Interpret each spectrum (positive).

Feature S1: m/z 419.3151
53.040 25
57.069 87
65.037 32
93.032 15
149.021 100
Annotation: Composition C26H43O4+; not identified further. This scan alone may not settle the call. Observed at 781 s.

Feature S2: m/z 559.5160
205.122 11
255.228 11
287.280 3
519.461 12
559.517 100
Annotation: Tentative composition C34H68N2NaO2+. This ion alone may not settle the call. Observed at 781 s.

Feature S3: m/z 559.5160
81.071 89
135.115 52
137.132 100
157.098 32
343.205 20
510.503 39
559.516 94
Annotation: Tentatively N-[2-(hexadecanoylamino)ethyl]hexadecanamide, CCCCCCCCCCCCCCCC(=O)NCCNC(=O)CCCCCCCCCCCCCCC or a related isomer (C34H68N2O2, [M+Na]+). This ion alone may not settle the call. Estimated probability 0.56. Observed at 781 s.

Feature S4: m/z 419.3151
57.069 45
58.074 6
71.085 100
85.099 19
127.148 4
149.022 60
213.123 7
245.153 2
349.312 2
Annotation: By mass alone: 71.085 C5H11+, 57.069 C4H9+. Observed at 782 s.

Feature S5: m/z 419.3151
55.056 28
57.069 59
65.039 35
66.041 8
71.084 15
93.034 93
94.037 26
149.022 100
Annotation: Composition C26H43O4+; not identified further. This scan alone may not settle the call. Observed at 782 s.

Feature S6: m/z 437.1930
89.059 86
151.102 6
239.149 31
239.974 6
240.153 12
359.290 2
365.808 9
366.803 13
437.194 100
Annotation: Tentative composition C24H30NaO6+. This scan alone may not settle the call. Estimated probability 0.79. Observed at 784 s.

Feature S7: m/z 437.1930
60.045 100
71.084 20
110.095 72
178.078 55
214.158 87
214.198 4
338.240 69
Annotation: Tentative composition C24H30NaO6+. This scan alone may not settle the call. Some main peaks are unassigned, so the spectrum may be mixed. Observed at 784 s.

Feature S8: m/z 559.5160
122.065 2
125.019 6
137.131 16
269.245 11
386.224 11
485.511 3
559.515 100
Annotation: Tentative composition C34H68N2NaO2+. This ion alone may not settle the call. Observed at 784 s.

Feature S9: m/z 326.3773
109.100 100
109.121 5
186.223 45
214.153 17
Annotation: Tentative composition C22H48N+. Some main peaks are unassigned, so the spectrum may be mixed. Observed at 785 s.

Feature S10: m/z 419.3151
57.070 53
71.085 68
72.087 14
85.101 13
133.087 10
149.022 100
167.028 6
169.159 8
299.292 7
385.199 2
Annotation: C26H43O4+; most likely C26H42O4 as [M+H]+. No structure assigned. Class: Benzene and substituted derivatives. This scan alone may not settle the call. Estimated probability 0.93. Observed at 786 s.

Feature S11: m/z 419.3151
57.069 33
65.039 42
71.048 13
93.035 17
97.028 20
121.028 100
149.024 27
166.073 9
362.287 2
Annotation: C26H43O4+; most likely C26H42O4 as [M+H]+. No structure assigned. Class: Benzene and substituted derivatives. Estimated probability 0.94. Observed at 786 s.
Candidates for C26H42O4 [M+H]+, with the chance of each: Diisononyl phthalate, CC(C)CCCCCCOC(=O)c1ccccc1C(=O)OCCCCCCC(C)C (14%); Octyl decyl phthalate, CCCCCCCCCCOC(=O)c1ccccc1C(=O)OCCCCCCCC (10%); Dinonyl phthalate, CCCCCCCCCOC(=O)c1ccccc1C(=O)OCCCCCCCCC (4%); 1-O-heptyl 2-O-undecyl benzene-1,2-dicarboxylate, CCCCCCCCCCCOC(=O)c1ccccc1C(=O)OCCCCCCC (4%); something else (68%)

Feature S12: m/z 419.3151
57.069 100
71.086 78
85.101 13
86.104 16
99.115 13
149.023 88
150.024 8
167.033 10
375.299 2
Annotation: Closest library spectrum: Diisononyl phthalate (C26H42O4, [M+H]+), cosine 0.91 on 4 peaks; too weak to name it. Ranked ion formulas (unconfirmed): C26H43O4+ (75% of fragment height). If C26H43O4+: assigned ions: 149.023 C8H5O3+, 57.069 C4H9+. Observed at 787 s.

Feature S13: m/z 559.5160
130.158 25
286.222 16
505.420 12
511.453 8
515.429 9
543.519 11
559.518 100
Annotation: Composition C34H68N2NaO2+; not identified further. This ion alone may not settle the call. Observed at 787 s.

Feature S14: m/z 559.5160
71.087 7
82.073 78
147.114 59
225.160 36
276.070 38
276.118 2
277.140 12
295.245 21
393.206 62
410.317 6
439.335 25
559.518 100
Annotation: Tentative composition C34H68N2NaO2+. This ion alone may not settle the call. Observed at 787 s.

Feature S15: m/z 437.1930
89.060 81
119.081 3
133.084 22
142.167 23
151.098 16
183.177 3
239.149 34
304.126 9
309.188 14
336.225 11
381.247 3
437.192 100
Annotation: Tentative composition C24H30NaO6+. This scan alone may not settle the call. Estimated probability 0.89. Observed at 788 s.

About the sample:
Organism: Tunicata
MS platform: 6545 Q-TOF LC/MS
Preparation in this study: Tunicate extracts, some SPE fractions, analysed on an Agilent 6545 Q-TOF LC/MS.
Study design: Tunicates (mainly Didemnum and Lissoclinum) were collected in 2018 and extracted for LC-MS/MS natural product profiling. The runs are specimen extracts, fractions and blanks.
Material: tunicate
Method: Agilent 6545 Q-TOF LC/MS
Study: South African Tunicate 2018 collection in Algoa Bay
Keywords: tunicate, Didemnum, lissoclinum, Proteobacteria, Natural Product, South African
